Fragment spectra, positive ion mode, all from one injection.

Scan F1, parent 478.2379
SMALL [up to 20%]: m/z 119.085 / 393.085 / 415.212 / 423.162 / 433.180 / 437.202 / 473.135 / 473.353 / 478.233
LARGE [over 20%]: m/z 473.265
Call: Losses from the precursor: C2H7N to 433.180. Small ions: 119.085 C9H11+. It comes off at 1.0 min.

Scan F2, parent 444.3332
LARGE [over 20%]: m/z 299.162 / 315.178 [C16H27O6+ (loss of C8H19N)] / 398.204 / 398.325 [C23H44NO4+ (loss of CH2O2)] / 399.205 / 399.251 / 399.333 / 427.306 [C24H43O6+ (loss of NH3)] / 435.156 / 444.330 [precursor]
Call: Composition C24H46NO6+; not identified further. Likely class: Benzene and substituted derivatives. This scan alone may not settle the call. It comes off at 1.2 min.

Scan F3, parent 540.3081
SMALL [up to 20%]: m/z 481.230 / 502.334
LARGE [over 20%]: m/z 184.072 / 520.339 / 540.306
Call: Tentative composition C26H48NNaO7P+. It comes off at 1.2 min.

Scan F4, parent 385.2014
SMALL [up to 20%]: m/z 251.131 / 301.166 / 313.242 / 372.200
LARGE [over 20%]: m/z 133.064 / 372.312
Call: Composition C23H29O5+; not identified further. This scan alone may not settle the call. Some main peaks are unassigned, so the spectrum may be mixed. It comes off at 1.0 min.

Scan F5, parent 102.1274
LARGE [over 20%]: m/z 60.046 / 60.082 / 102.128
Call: Tentative composition C6H16N+. It comes off at 1.1 min.

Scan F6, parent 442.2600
SMALL [up to 20%]: m/z 133.065 [C9H9O+] / 135.080 [C9H11O+] / 207.102 [C12H15O3+] / 217.122 [C14H17O2+] / 247.134 [C15H19O3+ (loss of C11H17NO2)] / 263.128 [C15H19O4+ (loss of C11H17NO)] / 425.310
LARGE [over 20%]: m/z 119.085 [C9H11+] / 397.201 [C24H29O5+ (loss of C2H7N)] / 442.260 [precursor]
Call: Tentative composition C26H36NO5+. It comes off at 0.9 min.

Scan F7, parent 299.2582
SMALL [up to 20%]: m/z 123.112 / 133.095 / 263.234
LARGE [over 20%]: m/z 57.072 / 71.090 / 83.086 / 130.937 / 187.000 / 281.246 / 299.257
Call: Ion C18H35O3+, likely [M+H]+ of C18H34O3; structure open. It comes off at 1.0 min.

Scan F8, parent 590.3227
SMALL [up to 20%]: m/z 104.107 [C5H14NO+] / 146.982 [C2H5NaO4P+] / 407.257 / 507.249 / 523.224 / 566.321
LARGE [over 20%]: m/z 531.249 [C27H41NaO7P+ (loss of C3H9N)] / 582.295 / 590.323 [precursor]
Call: Tentatively the lipid LPC 22:6 (C30H50NO7P, [M+Na]+). It comes off at 1.2 min.

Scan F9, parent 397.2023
SMALL [up to 20%]: m/z 101.024 [C4H5O3+] / 107.086 [C8H11+] / 133.064 [C9H9O+] / 149.096 [C10H13O+]
LARGE [over 20%]: m/z 119.085 [C9H11+] / 135.079 [C9H11O+] / 207.101 [C12H15O3+ (loss of C12H14O2)] / 263.127 [C15H19O4+ (loss of C9H10O)] / 274.274 / 397.201 [precursor]
Call: Tentative composition C24H29O5+. It comes off at 1.1 min.
Possible structures for C24H30O6 [M+H-H2O]+ (probability): 10% Dimethyldibenzylidene sorbitol, Cc1ccc(C2OC3COC(c4ccc(C)c(C)c4)OC3C(C(O)CO)O2)cc1C; 3% Cc1cc(C)cc(C2OC3COC(c4cc(C)cc(C)c4)OC3C(C(O)CO)O2)c1; 87% something else

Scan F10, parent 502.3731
SMALL [up to 20%]: m/z 313.275 [C19H37O3+ (loss of C8H15NO4)] / 330.275 / 341.267 [C20H37O4+ (loss of C7H15NO3)] / 359.208 [C18H31O7+ (loss of C9H21N)] / 361.273 / 399.250 / 484.282 / 485.347 [C27H49O7+ (loss of NH3)]
LARGE [over 20%]: m/z 400.342 [C23H46NO4+ (loss of C4H6O3)] / 443.276
Call: Tentative composition C27H52NO7+. This scan alone may not settle the call. It comes off at 1.6 min.

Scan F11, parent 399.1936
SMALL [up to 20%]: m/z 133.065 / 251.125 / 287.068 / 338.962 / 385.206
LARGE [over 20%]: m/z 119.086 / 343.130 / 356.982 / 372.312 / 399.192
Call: Losses from the precursor: C4H8 to 343.130. Small ions: 119.086 C9H11+. It comes off at 1.0 min.

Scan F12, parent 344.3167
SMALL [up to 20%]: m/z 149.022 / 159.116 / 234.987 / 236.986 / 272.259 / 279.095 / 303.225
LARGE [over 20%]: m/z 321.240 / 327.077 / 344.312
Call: Tentative composition C20H42NO3+. This scan alone may not settle the call. Some main peaks are unassigned, so the spectrum may be mixed. It comes off at 1.1 min.

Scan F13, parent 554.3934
SMALL [up to 20%]: m/z 184.073 / 475.223 / 478.330 [C24H49NO6P+ (loss of C2H8N2O)] / 554.393 [precursor]
LARGE [over 20%]: m/z 496.341 [C24H51NO7P+ (loss of C2H6N2)] / 534.296
Call: Tentative composition C26H57N3O7P+. This scan alone may not settle the call. It comes off at 1.6 min.

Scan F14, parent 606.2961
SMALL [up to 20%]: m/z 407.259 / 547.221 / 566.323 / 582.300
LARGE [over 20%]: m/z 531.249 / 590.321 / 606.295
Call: Composition C30H50KNO7P+; not identified further. Another ion of the same compound would help confirm this. It comes off at 1.2 min.

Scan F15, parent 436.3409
SMALL [up to 20%]: m/z 414.235
LARGE [over 20%]: m/z 133.064 [C9H9O+] / 251.128 [C14H19O4+ (loss of C12H27N)] / 383.292 [C26H39O2+ (loss of 2 H2O + NH3)] / 385.200 / 397.201 / 401.303 [C26H41O3+ (loss of H2O + NH3)] / 419.315 [C26H43O4+ (loss of NH3)] / 430.259 / 436.343 [precursor]
Call: Tentative composition C26H46NO4+. This scan alone may not settle the call. It comes off at 1.0 min.

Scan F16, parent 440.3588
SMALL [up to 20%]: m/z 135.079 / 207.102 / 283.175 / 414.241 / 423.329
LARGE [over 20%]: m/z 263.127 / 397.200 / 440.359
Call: Tentative composition C22H50NO7+. This scan alone may not settle the call. Some main peaks are unassigned, so the spectrum may be mixed. It comes off at 1.1 min.

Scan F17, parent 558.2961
SMALL [up to 20%]: m/z 104.108 [C5H14NO+] / 125.000 / 478.325 / 496.341 / 499.223 [C23H41KO7P+ (loss of C3H9N)]
LARGE [over 20%]: m/z 184.074 / 558.297 [precursor]
Call: Tentatively the lipid LPC 18:2 (C26H50NO7P, [M+K]+). Another ion of the same compound would help confirm this. It comes off at 1.4 min.

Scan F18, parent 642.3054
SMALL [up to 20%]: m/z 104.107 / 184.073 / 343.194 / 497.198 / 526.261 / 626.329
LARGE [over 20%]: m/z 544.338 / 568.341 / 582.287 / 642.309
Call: Losses from the precursor: C2H4O2 to 582.287. Small ions: 104.107 C5H14NO+. It comes off at 1.2 min.

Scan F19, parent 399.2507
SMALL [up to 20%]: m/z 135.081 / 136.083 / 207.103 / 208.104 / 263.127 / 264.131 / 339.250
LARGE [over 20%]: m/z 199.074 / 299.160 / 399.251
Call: [M+H]+ of C18H39O7P; probably Tri(butoxyethyl)phosphate, CCCCOCCOP(=O)(OCCOCCCC)OCCOCCCC or a near isomer. It comes off at 1.2 min.

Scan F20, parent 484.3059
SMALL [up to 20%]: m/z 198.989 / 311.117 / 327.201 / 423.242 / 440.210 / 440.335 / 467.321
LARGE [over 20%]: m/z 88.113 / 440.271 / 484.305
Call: Small ions: 88.113 C5H14N+. It comes off at 1.0 min.

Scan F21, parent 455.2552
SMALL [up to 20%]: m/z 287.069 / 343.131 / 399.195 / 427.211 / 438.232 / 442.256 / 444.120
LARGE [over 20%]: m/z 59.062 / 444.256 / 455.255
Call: Composition C26H35N2O5+; not identified further. Another ion of the same compound would help confirm this. It comes off at 1.0 min.

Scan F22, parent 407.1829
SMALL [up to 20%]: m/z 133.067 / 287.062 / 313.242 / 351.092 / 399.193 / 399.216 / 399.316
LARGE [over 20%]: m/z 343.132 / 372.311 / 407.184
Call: Composition C23H28NaO5+; not identified further. Another ion of the same compound would help confirm this. It comes off at 1.0 min.

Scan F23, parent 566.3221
SMALL [up to 20%]: m/z 146.981 [C2H5NaO4P+] / 184.073 / 361.274 / 383.255 / 499.226 / 526.329 / 544.338 / 558.294
LARGE [over 20%]: m/z 507.249 [C25H41NaO7P+ (loss of C3H9N)] / 566.323 [precursor]
Call: Ion C28H50NNaO7P+, likely [M+Na]+ of C28H50NO7P; structure open. Likely class: Glycerophospholipids. It comes off at 1.2 min.

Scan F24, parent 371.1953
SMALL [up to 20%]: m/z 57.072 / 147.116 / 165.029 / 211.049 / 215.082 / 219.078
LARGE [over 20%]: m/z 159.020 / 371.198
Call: Likely metal adduct ion. It comes off at 1.4 min.

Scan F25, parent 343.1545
SMALL [up to 20%]: m/z 105.034 [C7H5O+] / 208.109 / 227.047 / 270.078 / 278.016 / 287.066 / 308.272
LARGE [over 20%]: m/z 163.075 [C10H11O2+ (loss of C10H12O3)]
Call: [M+H]+ of C20H22O5; a weak lead is Di(propylene glycol) dibenzoate, CC(COCC(C)OC(=O)c1ccccc1)OC(=O)c1ccccc1 or something close to it. This scan alone may not settle the call. It comes off at 1.0 min.
Possible structures for C20H22O5 [M+H]+ (probability): 28% Di(propylene glycol) dibenzoate, CC(COCC(C)OC(=O)c1ccccc1)OC(=O)c1ccccc1; 3% 2-(2-benzoyloxypropoxy)propyl benzoate, CC(COC(=O)c1ccccc1)OCC(C)OC(=O)c1ccccc1; 3% 3-(3-benzoyloxypropoxy)propyl benzoate, O=C(OCCCOCCCOC(=O)c1ccccc1)c1ccccc1; 66% something else

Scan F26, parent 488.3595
LARGE [over 20%]: m/z 133.066 [C9H9O+] / 299.162 / 315.181 [C16H27O6+ (loss of C10H23NO)] / 359.209 [C18H31O7+ (loss of C8H19N)] / 399.249 / 415.216 / 427.308 [C24H43O6+ (loss of C2H7NO)] / 444.331 [C24H46NO6+ (loss of C2H4O)] / 471.328 [C26H47O7+ (loss of NH3)] / 488.359 [precursor]
Call: Composition C26H50NO7+; not identified further. This scan alone may not settle the call. It comes off at 1.2 min.

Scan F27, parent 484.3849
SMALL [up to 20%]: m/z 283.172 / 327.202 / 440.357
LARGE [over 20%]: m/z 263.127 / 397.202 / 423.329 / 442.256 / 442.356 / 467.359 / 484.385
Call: Tentative composition C24H54NO8+. It comes off at 1.1 min.

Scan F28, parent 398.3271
SMALL [up to 20%]: m/z 85.030 [C4H5O2+] / 119.086 [C9H11+] / 133.066 [C9H9O+] / 136.084 / 207.101 [C12H15O3+ (loss of C11H29NO)] / 208.105 / 263.129 / 264.130
LARGE [over 20%]: m/z 135.081 [C9H11O+] / 398.329 [precursor]
Call: Tentative composition C23H44NO4+. It comes off at 1.2 min.

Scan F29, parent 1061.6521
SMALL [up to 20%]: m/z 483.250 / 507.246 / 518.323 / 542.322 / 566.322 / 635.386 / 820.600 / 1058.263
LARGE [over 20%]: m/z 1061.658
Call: Tentatively the lipid LPC 18:2 (C26H50NO7P, [2M+Na]+). Another ion of the same compound would help confirm this. It comes off at 1.5 min.

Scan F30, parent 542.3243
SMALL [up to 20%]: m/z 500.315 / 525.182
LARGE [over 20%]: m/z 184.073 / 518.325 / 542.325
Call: Composition C28H49NO7P+; not identified further. It comes off at 1.1 min.

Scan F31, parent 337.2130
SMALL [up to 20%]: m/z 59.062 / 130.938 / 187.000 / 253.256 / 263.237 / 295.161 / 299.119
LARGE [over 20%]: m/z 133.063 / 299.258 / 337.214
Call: Tentative composition C18H34KO3+. Another ion of the same compound would help confirm this. It comes off at 1.0 min.

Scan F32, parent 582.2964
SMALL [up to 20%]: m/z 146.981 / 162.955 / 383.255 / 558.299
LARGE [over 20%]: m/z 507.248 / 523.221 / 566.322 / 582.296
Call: Tentative composition C28H50KNO7P+. Another ion of the same compound would help confirm this. It comes off at 1.2 min.

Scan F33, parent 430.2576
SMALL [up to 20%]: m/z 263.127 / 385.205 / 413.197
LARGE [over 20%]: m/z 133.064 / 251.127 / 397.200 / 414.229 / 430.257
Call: Tentative formulas, best first: C25H36NO5+ 0.23. It comes off at 1.0 min.

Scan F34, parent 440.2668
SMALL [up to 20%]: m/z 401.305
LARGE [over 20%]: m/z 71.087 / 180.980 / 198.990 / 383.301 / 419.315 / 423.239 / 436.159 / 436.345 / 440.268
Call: Tentatively Docusate, CCCCC(CC)COC(=O)CC(C(=O)OCC(CC)CCCC)S(=O)(=O)O (C20H38O7S, [M+NH4]+). It comes off at 1.0 min.

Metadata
Run type: pooled QC
Dataset: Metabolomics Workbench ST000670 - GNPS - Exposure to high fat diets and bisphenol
